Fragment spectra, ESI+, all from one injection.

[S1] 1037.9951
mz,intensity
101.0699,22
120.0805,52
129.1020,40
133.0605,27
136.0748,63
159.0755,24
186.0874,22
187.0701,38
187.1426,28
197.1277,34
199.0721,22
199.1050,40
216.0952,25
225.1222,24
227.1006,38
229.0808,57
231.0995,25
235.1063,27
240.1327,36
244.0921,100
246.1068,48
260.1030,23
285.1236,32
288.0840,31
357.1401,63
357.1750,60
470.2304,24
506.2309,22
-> By mass alone: 120.0805 C8H10N+, 101.0699 C4H9N2O+. Eluted at 423 s.

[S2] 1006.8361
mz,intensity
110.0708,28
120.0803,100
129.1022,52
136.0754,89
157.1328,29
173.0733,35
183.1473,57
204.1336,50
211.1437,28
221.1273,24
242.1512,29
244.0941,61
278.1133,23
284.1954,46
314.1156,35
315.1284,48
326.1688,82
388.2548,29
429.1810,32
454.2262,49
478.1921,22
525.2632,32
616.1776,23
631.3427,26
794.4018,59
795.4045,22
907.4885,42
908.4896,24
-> By mass alone: 120.0803 C8H10N+. Eluted at 445 s.

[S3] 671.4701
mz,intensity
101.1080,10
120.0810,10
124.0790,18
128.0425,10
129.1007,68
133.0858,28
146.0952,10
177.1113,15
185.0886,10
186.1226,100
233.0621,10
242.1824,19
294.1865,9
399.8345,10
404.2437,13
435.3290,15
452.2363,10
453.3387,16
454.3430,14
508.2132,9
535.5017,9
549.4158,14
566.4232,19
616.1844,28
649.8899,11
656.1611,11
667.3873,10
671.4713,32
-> By mass alone: 120.0810 C8H10N+, 101.1080 C5H13N2+. Eluted at 455 s.

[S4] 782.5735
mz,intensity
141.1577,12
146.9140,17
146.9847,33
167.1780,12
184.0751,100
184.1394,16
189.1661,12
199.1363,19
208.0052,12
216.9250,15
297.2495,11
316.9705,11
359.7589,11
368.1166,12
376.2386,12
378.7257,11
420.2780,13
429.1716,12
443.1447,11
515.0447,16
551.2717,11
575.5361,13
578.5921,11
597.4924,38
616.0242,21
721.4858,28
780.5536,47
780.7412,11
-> Ion formula probably C44H81NO8P+. This scan alone may not settle the call. Eluted at 821 s.

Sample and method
Sample origin: Homo sapiens
Acquired on: maXis
Method: aqueous extract, maXis
Material: gastrointestinal mucosal biopsy or stool
Project: Human dataset
Tags: Human, Gastrointestinal tract
